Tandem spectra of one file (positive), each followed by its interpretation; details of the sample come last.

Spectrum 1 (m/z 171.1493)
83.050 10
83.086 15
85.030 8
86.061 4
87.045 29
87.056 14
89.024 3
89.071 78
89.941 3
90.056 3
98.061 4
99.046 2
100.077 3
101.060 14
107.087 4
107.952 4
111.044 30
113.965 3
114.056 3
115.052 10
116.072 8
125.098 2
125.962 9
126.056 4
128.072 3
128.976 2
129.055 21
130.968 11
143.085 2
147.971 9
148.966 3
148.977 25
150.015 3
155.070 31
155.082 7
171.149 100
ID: Tentative composition C9H19N2O+. Elutes at 0.0 min.

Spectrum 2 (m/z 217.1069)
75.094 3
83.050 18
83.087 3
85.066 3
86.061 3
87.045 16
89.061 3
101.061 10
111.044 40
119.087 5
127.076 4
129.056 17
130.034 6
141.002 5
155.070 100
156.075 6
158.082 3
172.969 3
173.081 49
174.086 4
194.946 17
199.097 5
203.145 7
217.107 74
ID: Tentative composition C10H17O5+. This spectrum alone may not be enough to confirm it. Elutes at 0.0 min.
Peak assignments: m/z 217.107 C10H17O5+ (precursor) | m/z 199.097 C10H15O4+ loss of H2O | m/z 173.081 C8H13O4+ loss of C2H4O | m/z 155.070 C8H11O3+ loss of C2H6O2 | m/z 127.076 C7H11O2+ loss of C3H6O3 | m/z 111.044 C6H7O2+ | m/z 101.061 C5H9O2+
Ranked candidates for C10H16O5 [M+H]+: Lactone G (AA-DEG), O=C1CCCCC(=O)OCCOCCO1: 0.45 | not listed: 0.55

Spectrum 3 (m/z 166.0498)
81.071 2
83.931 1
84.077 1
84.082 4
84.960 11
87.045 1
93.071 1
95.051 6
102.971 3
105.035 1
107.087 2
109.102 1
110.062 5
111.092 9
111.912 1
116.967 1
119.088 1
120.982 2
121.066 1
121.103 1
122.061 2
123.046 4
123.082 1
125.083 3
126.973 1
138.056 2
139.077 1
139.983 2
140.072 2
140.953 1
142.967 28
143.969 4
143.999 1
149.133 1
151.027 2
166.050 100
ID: Tentative composition C8H8NO3+. This spectrum alone may not be enough to confirm it. Elutes at 0.1 min.

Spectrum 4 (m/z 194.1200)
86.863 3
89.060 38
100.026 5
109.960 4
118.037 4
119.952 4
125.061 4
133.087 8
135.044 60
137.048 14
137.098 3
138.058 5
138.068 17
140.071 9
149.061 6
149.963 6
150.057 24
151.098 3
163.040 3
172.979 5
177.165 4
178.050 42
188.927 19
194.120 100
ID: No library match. Formula: undetermined. Low-mass fragments fit 89.060 C4H9O2+. Often a marker: 89.060 (polyethylene glycol unit); isomers are possible. Elutes at 0.1 min.

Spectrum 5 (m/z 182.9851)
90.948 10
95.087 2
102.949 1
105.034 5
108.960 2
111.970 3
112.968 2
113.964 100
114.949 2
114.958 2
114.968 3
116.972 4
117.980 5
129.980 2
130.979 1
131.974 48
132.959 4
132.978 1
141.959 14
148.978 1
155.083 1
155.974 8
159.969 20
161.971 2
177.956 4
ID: Likely inorganic or metal-containing ion. Elutes at 0.1 min.

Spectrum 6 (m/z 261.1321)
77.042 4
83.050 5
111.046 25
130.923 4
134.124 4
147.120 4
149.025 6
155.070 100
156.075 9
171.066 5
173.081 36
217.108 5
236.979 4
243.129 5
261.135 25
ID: Likely magnesium adduct ion: MgC12H19N3O2+. Elutes at 0.1 min.

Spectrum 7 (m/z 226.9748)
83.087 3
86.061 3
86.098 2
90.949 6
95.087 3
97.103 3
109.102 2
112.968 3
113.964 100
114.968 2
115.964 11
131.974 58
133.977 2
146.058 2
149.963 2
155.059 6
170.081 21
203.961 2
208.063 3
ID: Likely inorganic or metal-containing ion. Elutes at 0.1 min.

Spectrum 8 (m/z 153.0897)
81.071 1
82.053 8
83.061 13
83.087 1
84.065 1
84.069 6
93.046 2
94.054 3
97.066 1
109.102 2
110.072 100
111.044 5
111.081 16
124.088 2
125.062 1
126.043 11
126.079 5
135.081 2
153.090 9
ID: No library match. Formula: undetermined. Low-mass fragments fit 111.081 C7H11O+, 111.044 C6H7O2+, 110.072 C5H8N3+, 83.061 C4H7N2+. Often a marker: 110.072 (histidine immonium); isomers are possible. Elutes at 0.1 min.

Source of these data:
MS platform: Q-Exactive
Preparation in this study: Methanol extracts of Rothia isolates analysed by non-targeted LC-MS/MS on a Q-Exactive.
Run type: medium control
Extract: methanol
Title: Rothia Isolates
Accession: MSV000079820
